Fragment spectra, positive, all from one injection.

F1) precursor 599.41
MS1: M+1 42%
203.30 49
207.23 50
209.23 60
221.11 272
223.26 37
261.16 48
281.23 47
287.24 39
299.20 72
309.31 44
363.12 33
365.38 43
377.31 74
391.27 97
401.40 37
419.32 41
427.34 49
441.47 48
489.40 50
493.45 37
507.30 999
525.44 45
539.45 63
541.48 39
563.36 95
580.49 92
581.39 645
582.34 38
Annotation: Tentative composition C40H55O4+. This spectrum alone may not be enough to confirm it. Retention time: 56.1 min. CE 35.

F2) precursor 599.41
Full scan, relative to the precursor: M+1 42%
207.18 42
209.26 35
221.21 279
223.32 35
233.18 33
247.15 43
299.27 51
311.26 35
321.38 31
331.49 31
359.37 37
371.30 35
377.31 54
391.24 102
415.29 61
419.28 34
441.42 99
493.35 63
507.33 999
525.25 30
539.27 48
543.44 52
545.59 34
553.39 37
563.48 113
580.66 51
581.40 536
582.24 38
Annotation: Tentative composition C40H55O4+. This spectrum alone may not be enough to confirm it. Retention time: 55.9 min. CE 35.

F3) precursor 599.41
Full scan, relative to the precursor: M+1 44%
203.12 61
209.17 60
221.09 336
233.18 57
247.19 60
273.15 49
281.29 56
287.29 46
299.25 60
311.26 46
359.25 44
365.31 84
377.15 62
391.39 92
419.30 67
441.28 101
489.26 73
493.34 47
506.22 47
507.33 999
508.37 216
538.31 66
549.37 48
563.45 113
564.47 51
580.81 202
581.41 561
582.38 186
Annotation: Tentative composition C40H55O4+. This spectrum alone may not be enough to confirm it. Retention time: 55.8 min. CE 35.

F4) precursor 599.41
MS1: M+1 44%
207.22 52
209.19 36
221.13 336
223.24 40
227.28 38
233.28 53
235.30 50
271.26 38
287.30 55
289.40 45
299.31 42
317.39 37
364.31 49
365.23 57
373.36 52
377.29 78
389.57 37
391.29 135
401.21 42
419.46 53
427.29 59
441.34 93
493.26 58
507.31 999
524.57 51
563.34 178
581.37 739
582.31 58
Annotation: Tentative composition C40H55O4+. This spectrum alone may not be enough to confirm it. Retention time: 56.0 min. CE 35.

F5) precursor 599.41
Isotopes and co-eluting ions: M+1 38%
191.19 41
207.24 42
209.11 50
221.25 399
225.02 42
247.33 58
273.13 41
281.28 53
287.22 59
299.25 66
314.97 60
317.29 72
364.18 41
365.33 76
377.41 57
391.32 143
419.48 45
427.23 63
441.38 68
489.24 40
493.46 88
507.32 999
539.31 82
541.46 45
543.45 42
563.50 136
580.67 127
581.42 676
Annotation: Tentative composition C40H55O4+. This spectrum alone may not be enough to confirm it. Retention time: 56.0 min. CE 35.

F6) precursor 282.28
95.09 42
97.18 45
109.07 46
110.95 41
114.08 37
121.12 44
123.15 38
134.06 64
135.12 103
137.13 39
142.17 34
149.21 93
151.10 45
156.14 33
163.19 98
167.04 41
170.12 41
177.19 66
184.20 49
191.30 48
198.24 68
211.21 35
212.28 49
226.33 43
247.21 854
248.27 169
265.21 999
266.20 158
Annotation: Tentative composition C18H36NO+. A better scan would help confirm this. Retention time: 55.5 min. CE 35.

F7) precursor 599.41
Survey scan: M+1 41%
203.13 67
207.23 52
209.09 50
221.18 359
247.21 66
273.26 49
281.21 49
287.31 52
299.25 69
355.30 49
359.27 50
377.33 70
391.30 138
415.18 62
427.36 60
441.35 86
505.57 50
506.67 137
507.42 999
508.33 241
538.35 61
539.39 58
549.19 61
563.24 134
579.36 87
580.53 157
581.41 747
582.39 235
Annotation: Tentative composition C40H55O4+. This spectrum alone may not be enough to confirm it. Retention time: 55.9 min. CE 35.

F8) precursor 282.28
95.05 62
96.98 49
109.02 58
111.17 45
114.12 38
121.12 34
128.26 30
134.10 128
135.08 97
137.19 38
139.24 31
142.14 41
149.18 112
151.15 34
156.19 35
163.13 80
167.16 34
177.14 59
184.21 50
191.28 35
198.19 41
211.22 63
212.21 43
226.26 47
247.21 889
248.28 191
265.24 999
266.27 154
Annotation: Tentative composition C18H36NO+. A better scan would help confirm this. Retention time: 55.5 min. CE 35.

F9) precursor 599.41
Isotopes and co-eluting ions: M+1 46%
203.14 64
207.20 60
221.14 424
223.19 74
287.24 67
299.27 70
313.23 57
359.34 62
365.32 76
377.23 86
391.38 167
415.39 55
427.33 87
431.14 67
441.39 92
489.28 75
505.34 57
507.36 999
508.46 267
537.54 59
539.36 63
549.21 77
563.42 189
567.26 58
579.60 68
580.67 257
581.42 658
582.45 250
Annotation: Tentative composition C40H55O4+. This spectrum alone may not be enough to confirm it. Retention time: 55.9 min. CE 35.

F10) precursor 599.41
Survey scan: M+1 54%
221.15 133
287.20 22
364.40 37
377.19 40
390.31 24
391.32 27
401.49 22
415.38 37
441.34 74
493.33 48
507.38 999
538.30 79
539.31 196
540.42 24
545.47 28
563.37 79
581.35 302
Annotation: Tentative composition C40H55O4+. This spectrum alone may not be enough to confirm it. Retention time: 56.8 min. CE 35.

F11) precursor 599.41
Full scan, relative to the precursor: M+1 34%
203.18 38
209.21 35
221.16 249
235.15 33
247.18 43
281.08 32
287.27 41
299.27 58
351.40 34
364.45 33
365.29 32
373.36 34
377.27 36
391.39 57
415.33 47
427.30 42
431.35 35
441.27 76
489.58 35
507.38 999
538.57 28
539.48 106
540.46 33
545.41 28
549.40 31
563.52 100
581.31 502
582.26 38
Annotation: Tentative composition C40H55O4+. This spectrum alone may not be enough to confirm it. Retention time: 56.1 min. CE 35.

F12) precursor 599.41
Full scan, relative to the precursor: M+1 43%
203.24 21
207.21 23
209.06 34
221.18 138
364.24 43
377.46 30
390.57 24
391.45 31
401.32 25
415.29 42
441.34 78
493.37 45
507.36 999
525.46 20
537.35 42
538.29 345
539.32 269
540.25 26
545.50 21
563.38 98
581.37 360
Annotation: Tentative composition C40H55O4+. This spectrum alone may not be enough to confirm it. Retention time: 56.8 min. CE 35.

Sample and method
Listed for the study as a whole: Physcomitrium patens, blank sample
Mass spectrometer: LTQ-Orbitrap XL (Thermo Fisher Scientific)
Run details: strain: Gransden; treatment: 15N treatment; tissue: gametophore
Project: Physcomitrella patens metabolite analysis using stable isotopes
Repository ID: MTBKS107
